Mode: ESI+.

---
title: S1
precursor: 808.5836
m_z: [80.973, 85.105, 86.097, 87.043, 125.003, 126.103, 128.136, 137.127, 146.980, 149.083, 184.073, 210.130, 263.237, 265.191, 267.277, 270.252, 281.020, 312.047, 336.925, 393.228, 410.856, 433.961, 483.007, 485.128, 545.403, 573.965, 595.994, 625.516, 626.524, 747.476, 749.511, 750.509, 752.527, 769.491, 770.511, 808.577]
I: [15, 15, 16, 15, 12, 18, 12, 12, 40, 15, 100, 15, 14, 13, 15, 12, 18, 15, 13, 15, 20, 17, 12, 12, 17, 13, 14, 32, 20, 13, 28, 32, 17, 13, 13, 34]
Likely the lipid PC 38:5 (C46H82NO8P, [M+H]+). Confidence 0.74. It comes off at 11.6 min.
Peak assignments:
- 80.973 H2O3P+
- 86.097 C5H12N+
- 87.043 C4H7O2+
- 263.237 C18H31O+
- 265.191 C13H30O3P+
- 749.511 C43H74O8P+ (loss of C3H9N)
- 750.509 C42H73NO8P+ (loss of C4H10)
- 808.577 C46H83NO8P+ (precursor)

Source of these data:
MS platform: maXis
Study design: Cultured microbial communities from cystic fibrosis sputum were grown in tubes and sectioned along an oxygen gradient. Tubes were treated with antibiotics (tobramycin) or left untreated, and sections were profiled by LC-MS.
Sample metadata: run type: blank
Data set: 3D WinCF Tubes
